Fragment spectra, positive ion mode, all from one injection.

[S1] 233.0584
strong (>30%): 74.061 [C3H8NO+] 114.038 [C5H8NS+] 130.033 [C5H8NOS+] 169.060
medium (5-30%): 56.050 [C3H6N+] 76.040 [C2H6NO2+] 84.045 [C4H6NO+] 85.029 [C4H5O2+] 86.097 [C5H12N+] 112.022 [C5H6NS+] 132.102 140.017 [C6H6NOS+] 143.027 187.144 215.049 [C8H11N2O3S+] 233.060 [precursor]
weak (<5%): 58.066 158.027
Interpretation: Best ion formula, uncertain: C8H13N2O4S+. Likely class: Carboxylic acids and derivatives. Observed at 275 s. Energy setting: 30.

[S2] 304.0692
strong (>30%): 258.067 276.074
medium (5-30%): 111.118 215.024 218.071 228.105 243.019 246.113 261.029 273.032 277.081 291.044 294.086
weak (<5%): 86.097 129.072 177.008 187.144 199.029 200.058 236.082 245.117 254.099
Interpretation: Neutral losses: CH2O2 to 258.067, C3H2O3 to 218.071. Observed at 270 s. Energy setting: 30.

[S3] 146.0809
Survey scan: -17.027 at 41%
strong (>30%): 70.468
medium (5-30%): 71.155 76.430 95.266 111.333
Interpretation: Composition C6H12NO3+; not identified further. This scan alone may not settle the call. Some main peaks are unassigned, so the spectrum may be mixed. Observed at 268 s. Energy setting: 30.

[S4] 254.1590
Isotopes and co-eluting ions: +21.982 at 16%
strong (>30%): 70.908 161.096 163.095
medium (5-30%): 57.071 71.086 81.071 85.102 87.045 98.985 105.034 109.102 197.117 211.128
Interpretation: Fragments with one fitting formula: 85.102 C6H13+, 81.071 C6H9+, 71.086 C5H11+. Observed at 275 s. Energy setting: 30.

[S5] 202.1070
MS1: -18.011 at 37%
strong (>30%): 184.096 202.108 [precursor]
medium (5-30%): 72.045 [C3H6NO+] 73.029 [C3H5O2+] 86.097 [C5H12N+] 98.024 [C4H4NO2+] 100.040 [C4H6NO2+] 116.034 [C4H6NO3+] 124.076 [C7H10NO+] 132.102 [C6H14NO2+] 142.087 [C7H12NO2+] 160.097 [C7H14NO3+] 174.111
weak (<5%): 57.071 [C4H9+] 69.071 [C5H9+] 70.029 [C3H4NO+] 85.065 [C5H9O+] 87.081 [C5H11O+] 90.056 [C3H8NO2+] 95.049 [C6H7O+] 103.076 [C5H11O2+] 113.060 [C6H9O2+] 130.086 [C6H12NO2+] 148.097 [C6H14NO3+] 156.102 [C8H14NO2+] 157.134 166.087 [C9H12NO2+] 185.100
Interpretation: Composition C9H16NO4+; not identified further. Likely class: Organooxygen compounds. Observed at 271 s. Energy setting: 30.

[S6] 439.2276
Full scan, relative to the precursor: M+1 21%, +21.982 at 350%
strong (>30%): 90.056 [C3H8NO2+] 220.119 [C9H18NO5+]
medium (5-30%): 87.081 [C5H11O+] 102.055 [C4H8NO2+] 116.034 [C4H6NO3+] 184.096 202.108 [C9H16NO4+] 241.083 [C10H13N2O5+] 247.109
Interpretation: Composition C18H35N2O10+; not identified further. This scan alone may not settle the call. Observed at 271 s. Energy setting: 30.

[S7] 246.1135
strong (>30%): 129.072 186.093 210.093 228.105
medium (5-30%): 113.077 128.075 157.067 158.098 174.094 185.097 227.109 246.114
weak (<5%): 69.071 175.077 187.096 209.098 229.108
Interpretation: Neutral losses: H2O to 228.105, 2 H2O to 210.093, C2H4O2 to 186.093. Observed at 269 s. Energy setting: 30.

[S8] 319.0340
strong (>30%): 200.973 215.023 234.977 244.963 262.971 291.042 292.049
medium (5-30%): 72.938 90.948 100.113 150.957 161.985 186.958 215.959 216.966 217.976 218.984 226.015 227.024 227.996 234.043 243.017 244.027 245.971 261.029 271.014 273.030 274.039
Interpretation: Likely iron adduct ion: FeC11H16N2O4Na+. Observed at 273 s. Energy setting: 30.

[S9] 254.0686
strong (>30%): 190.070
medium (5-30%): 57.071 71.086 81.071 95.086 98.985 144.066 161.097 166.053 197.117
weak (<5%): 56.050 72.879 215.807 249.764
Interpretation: Fragments with one fitting formula: 144.066 C6H10NO3+, 95.086 C7H11+, 81.071 C6H9+, 71.086 C5H11+. Observed at 268 s. Energy setting: 30.

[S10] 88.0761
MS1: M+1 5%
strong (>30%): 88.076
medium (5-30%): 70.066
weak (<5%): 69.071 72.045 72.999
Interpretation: Neutral losses: H2O to 70.066. Observed at 266 s. Energy setting: 30.

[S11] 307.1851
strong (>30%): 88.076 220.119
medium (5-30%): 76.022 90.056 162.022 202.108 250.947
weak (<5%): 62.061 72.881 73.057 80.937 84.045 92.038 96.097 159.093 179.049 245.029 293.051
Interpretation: Fragments with one fitting formula: 90.056 C3H8NO2+, 88.076 C4H10NO+. Ranked ion formulas (unconfirmed): C13H27N2O6+, score 0.31. Observed at 270 s. Energy setting: 30.

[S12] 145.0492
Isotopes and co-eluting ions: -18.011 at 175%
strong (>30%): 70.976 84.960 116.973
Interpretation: Composition C6H9O4+; not identified further. This scan alone may not settle the call. Some main peaks are unassigned, so the spectrum may be mixed. Observed at 275 s. Energy setting: 30.

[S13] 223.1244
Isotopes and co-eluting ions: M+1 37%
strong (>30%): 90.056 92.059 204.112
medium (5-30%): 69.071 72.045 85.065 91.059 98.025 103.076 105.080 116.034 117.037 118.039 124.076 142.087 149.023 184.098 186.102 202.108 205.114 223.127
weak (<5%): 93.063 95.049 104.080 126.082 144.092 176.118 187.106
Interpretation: Fragments with one fitting formula: 90.056 C3H8NO2+, 72.045 C3H6NO+, 69.071 C5H9+. Observed at 272 s. Energy setting: 30.

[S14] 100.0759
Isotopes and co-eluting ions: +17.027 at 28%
strong (>30%): 100.076 [precursor]
weak (<5%): 55.055 [C4H7+] 56.050 [C3H6N+] 58.029 [C2H4NO+] 59.050 [C3H7O+] 69.034 [C4H5O+] 70.066 [C4H8N+] 71.050 [C4H7O+] 72.045 [C3H6NO+] 82.066 [C5H8N+] 83.086 98.061
Interpretation: Best ion formula, uncertain: C5H10NO+. Observed at 272 s. Energy setting: 30.

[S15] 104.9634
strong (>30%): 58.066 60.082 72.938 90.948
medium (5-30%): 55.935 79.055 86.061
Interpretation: Likely iron adduct ion: FeCH5O2+. Observed at 274 s. Energy setting: 30.

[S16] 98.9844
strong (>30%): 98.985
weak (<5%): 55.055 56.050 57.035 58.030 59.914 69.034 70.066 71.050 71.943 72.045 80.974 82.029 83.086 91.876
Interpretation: Neutral losses: H2O to 80.974. Observed at 266 s. Energy setting: 30.

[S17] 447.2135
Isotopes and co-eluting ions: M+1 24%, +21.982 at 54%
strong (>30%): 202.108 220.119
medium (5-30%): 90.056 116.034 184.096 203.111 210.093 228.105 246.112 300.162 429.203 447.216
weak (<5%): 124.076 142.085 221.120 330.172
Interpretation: Fragments with one fitting formula: 116.034 C4H6NO3+, 90.056 C3H8NO2+. Observed at 272 s. Energy setting: 30.

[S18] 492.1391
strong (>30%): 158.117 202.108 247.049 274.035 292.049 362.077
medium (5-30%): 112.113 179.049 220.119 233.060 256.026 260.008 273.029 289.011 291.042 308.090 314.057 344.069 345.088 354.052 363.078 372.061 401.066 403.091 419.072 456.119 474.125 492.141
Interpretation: Fragments with one fitting formula: 112.113 C7H14N+. Observed at 272 s. Energy setting: 30.

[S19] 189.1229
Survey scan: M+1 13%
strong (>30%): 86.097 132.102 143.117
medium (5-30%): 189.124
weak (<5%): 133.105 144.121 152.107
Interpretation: Best ion formula, uncertain: C9H19N2S+. The selected precursor is its M+2 isotope peak. Observed at 273 s. Energy setting: 30.

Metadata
Species: Homo sapiens
MS platform: Agilent 6545 QTOF
Extract: 80% methanol
Genotype: control (empty vector)
Strain: MDA-MB-231
Material: breast cancer cells
Sample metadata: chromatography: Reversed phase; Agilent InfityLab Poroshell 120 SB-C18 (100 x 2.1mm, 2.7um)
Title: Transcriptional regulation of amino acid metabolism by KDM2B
